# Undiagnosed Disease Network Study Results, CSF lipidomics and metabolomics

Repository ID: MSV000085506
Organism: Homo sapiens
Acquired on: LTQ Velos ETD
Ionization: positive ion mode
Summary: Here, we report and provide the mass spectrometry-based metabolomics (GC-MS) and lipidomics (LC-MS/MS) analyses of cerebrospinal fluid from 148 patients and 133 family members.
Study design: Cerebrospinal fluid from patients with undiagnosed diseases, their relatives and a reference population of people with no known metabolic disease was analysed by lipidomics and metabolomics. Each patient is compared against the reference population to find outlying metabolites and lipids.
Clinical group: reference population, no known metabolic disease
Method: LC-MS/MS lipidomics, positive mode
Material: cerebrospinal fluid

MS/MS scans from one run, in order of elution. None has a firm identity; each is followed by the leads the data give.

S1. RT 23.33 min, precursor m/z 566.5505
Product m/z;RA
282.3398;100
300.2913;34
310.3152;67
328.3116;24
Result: The ion is C36H72NO3+. Some main peaks are unassigned, so the spectrum may be mixed.

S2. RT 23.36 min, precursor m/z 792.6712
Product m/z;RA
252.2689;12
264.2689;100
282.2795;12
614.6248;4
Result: Likely the lipid HexCer 42:2;O2 (C48H91NO8, [M+H-H2O]+).
Peak assignments: 614.6248: C42H80NO+ | 282.2795: C18H36NO+ | 264.2689: C18H34N+ | 252.2689: C17H34N+

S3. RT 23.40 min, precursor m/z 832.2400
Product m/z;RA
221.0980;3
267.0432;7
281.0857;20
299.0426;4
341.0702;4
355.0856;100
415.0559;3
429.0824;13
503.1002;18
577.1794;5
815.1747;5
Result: Reads as siloxane background ion. A better scan would help confirm this.

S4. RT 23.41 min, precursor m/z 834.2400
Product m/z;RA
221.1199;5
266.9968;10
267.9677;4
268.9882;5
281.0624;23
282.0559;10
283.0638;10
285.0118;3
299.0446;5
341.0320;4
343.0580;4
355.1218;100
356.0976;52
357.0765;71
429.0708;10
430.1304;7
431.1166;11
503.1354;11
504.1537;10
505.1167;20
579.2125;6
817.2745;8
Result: Reads as siloxane background ion. A better scan would help confirm this.

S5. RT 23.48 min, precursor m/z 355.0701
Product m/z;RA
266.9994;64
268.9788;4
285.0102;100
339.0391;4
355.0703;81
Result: Reads as siloxane background ion.

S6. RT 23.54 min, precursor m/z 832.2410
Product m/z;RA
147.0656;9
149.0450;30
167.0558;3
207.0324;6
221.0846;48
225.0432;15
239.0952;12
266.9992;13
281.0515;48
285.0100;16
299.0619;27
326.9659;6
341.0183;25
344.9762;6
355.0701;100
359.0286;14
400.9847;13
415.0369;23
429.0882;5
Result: By mass alone: 149.0450 C5H9O5+, 147.0656 C6H11O4+. No confident formula. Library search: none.

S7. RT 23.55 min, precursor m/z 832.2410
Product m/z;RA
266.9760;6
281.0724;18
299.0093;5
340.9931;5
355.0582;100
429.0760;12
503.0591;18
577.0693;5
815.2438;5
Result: Reads as siloxane background ion. A better scan would help confirm this.

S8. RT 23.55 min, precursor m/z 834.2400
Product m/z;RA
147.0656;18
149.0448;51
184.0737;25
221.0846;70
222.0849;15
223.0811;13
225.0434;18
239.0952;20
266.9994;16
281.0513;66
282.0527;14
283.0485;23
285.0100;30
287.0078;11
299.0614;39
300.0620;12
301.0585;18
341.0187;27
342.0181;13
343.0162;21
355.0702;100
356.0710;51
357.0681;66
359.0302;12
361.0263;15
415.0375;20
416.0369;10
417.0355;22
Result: By mass alone: 149.0448 C5H9O5+, 147.0656 C6H11O4+. No confident formula. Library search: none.

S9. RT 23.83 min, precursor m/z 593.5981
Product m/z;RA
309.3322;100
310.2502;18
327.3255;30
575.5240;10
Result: Tentative composition C38H77N2O2+. Some main peaks are unassigned, so the spectrum may be mixed.

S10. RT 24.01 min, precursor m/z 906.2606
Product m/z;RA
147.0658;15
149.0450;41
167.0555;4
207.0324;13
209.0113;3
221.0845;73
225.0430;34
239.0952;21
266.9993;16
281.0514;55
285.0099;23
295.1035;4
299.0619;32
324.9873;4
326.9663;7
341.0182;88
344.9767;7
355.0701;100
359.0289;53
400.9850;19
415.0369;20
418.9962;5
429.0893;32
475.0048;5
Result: By mass alone: 149.0450 C5H9O5+, 147.0658 C6H11O4+. No confident formula. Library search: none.

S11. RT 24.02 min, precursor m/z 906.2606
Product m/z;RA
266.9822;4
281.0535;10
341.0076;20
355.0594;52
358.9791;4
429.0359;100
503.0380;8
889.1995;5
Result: Reads as siloxane background ion. A better scan would help confirm this.

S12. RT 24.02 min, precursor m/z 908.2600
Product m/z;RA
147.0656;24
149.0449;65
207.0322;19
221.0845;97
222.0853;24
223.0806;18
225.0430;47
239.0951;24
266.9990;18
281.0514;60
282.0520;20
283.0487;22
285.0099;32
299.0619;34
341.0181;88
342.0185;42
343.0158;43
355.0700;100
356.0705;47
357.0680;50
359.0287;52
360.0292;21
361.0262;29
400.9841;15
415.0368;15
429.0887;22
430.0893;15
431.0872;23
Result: By mass alone: 149.0449 C5H9O5+, 147.0656 C6H11O4+. No confident formula. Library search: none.

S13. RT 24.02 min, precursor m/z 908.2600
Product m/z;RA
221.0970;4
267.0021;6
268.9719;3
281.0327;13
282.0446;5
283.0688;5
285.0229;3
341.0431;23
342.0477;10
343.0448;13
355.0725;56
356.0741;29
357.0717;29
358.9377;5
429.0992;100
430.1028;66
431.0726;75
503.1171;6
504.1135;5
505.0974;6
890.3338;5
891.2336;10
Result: Reads as siloxane background ion. A better scan would help confirm this.

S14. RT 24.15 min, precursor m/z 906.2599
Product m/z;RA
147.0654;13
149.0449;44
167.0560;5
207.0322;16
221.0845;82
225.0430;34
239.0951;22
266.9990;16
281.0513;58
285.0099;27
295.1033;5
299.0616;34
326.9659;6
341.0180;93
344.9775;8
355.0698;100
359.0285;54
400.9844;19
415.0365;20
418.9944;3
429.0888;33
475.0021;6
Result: By mass alone: 149.0449 C5H9O5+, 147.0654 C6H11O4+. No confident formula. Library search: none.

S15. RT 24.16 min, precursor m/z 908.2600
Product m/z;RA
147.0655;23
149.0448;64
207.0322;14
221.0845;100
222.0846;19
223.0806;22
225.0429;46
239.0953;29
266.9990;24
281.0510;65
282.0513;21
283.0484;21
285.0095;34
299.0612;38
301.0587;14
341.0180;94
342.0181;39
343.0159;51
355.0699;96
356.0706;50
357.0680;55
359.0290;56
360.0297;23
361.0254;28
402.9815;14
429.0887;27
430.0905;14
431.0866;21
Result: By mass alone: 149.0448 C5H9O5+, 147.0655 C6H11O4+. No confident formula. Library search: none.

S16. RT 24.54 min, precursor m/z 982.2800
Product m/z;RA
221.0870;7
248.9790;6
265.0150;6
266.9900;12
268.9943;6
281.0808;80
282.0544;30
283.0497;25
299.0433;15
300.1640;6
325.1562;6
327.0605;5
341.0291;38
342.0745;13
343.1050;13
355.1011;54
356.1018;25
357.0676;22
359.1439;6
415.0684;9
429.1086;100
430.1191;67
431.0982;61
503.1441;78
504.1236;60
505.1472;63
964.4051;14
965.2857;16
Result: Reads as siloxane background ion. A better scan would help confirm this.

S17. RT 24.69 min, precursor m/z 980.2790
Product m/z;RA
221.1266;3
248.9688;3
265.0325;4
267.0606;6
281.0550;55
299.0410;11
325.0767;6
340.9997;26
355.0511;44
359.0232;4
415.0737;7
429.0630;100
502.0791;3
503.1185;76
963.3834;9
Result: Reads as siloxane background ion. A better scan would help confirm this.

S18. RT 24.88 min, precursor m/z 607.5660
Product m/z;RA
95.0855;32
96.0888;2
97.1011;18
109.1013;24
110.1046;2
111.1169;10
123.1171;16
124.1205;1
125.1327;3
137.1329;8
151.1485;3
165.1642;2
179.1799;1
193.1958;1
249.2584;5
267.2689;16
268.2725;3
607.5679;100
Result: The ion is C39H75O4+. Class: Glycerolipids.
Peak assignments: 607.5679: C39H75O4+ precursor | 267.2689: C18H35O+ | 249.2584: C18H33+ | 165.1642: C12H21+ | 151.1485: C11H19+ | 137.1329: C10H17+ | 125.1327: C9H17+ | 123.1171: C9H15+ | 111.1169: C8H15+ | 109.1013: C8H13+ | 97.1011: C7H13+ | 95.0855: C7H11+

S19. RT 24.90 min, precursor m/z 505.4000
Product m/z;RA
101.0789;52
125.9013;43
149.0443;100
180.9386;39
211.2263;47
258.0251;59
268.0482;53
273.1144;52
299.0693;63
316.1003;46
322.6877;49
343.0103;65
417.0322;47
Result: Tentative composition C30H53N2O4+. A better scan would help confirm this.
